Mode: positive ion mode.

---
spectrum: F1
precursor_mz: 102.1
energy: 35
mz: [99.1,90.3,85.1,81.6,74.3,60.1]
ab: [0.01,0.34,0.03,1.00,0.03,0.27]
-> Best ion formula, uncertain: C5H12NO+. This scan alone may not settle the call. RT = 29.1 min

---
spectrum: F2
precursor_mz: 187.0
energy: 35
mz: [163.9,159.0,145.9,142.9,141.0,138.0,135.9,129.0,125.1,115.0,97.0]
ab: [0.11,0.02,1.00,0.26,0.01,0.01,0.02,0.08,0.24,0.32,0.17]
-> Likely inorganic or metal-containing ion. Confidence 0.65. RT = 30.5 min

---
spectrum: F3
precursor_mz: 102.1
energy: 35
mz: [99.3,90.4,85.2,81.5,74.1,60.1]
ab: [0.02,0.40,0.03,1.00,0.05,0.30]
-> Best ion formula, uncertain: C5H12NO+. This scan alone may not settle the call. RT = 29.2 min

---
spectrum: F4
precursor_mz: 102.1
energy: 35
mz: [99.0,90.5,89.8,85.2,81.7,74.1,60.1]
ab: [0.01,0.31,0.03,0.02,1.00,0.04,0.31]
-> Best ion formula, uncertain: C5H12NO+. This scan alone may not settle the call. RT = 28.9 min

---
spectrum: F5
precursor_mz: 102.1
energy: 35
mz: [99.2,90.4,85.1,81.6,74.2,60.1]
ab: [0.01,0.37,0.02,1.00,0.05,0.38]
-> Best ion formula, uncertain: C5H12NO+. This scan alone may not settle the call. RT = 28.2 min

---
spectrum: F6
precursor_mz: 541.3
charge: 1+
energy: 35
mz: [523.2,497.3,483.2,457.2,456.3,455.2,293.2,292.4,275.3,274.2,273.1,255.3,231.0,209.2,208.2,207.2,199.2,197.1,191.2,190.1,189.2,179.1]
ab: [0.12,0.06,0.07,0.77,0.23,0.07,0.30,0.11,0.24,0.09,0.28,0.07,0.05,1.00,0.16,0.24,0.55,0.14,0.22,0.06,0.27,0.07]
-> Best ion formula, uncertain: C29H35FN3O6+. The selected precursor is its M+1 isotope peak. Confidence 0.68. RT = 28.9 min

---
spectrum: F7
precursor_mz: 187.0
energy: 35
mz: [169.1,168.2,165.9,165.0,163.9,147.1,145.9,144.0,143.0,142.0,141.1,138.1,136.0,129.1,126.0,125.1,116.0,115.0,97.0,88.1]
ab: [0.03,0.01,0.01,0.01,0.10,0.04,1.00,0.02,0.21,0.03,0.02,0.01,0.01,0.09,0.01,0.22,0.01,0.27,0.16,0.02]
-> Likely inorganic or metal-containing ion. This scan alone may not settle the call. Confidence 0.78. RT = 29.4 min

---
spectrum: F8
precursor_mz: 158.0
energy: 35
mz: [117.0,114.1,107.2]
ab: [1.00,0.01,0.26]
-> Likely inorganic or metal-containing ion. This scan alone may not settle the call. Confidence 0.78. RT = 29.4 min

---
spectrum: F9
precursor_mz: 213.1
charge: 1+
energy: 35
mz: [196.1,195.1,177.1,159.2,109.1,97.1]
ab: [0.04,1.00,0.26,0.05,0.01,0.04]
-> Best ion formula, uncertain: C12H21O3+. This scan alone may not settle the call. RT = 31.0 min

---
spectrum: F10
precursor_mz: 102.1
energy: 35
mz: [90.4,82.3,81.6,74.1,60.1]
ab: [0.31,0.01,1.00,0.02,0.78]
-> Best ion formula, uncertain: C5H12NO+. This scan alone may not settle the call. RT = 29.7 min

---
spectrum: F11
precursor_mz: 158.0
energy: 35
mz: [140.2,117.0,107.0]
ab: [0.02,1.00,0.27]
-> Likely inorganic or metal-containing ion. This scan alone may not settle the call. Confidence 0.78. RT = 29.4 min

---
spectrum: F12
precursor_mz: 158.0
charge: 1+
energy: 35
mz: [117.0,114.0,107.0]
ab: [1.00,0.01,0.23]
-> Likely inorganic or metal-containing ion. This scan alone may not settle the call. Confidence 0.78. RT = 29.8 min

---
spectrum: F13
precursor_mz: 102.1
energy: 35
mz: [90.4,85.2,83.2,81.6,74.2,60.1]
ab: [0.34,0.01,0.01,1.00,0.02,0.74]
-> Best ion formula, uncertain: C5H12NO+. This scan alone may not settle the call. RT = 29.9 min

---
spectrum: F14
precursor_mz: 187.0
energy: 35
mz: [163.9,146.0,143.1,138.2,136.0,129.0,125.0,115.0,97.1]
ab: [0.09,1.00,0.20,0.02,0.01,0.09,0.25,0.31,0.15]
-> Likely inorganic or metal-containing ion. This scan alone may not settle the call. Confidence 0.78. RT = 28.5 min

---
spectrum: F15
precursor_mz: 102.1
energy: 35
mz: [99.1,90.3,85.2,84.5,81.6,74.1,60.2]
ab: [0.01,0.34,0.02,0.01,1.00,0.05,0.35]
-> Ion formula C5H12NO+; adduct and structure open. This scan alone may not settle the call. RT = 30.0 min

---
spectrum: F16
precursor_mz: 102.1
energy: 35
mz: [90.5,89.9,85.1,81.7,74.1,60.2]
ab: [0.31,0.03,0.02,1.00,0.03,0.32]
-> Best ion formula, uncertain: C5H12NO+. This scan alone may not settle the call. RT = 29.5 min

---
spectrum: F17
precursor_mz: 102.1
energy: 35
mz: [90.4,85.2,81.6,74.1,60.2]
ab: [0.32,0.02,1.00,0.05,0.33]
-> Best ion formula, uncertain: C5H12NO+. This scan alone may not settle the call. RT = 29.4 min

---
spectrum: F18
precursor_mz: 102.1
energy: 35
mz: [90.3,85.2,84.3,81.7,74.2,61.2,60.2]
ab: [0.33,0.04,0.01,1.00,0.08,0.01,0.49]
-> Best ion formula, uncertain: C5H12NO+. This scan alone may not settle the call. RT = 31.1 min

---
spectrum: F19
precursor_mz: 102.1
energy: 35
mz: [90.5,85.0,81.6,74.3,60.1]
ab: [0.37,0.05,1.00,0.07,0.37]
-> Best ion formula, uncertain: C5H12NO+. This scan alone may not settle the call. RT = 29.6 min

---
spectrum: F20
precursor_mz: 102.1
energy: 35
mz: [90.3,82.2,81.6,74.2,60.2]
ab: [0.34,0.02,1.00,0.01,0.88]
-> Best ion formula, uncertain: C5H12NO+. This scan alone may not settle the call. RT = 30.9 min

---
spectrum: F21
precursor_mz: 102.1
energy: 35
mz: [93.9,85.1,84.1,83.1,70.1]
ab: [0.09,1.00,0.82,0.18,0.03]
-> Best ion formula, uncertain: C5H12NO+. RT = 29.9 min

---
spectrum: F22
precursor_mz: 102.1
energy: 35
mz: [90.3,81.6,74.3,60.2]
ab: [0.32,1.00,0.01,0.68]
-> Best ion formula, uncertain: C5H12NO+. This scan alone may not settle the call. RT = 30.4 min

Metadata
Listed for the study as a whole: Physcomitrium patens, blank sample
MS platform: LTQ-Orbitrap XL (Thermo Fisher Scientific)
Sample: tissue: gametophore; organism: Physcomitrium patens; strain: Gransden; treatment: 18O treatment
Project: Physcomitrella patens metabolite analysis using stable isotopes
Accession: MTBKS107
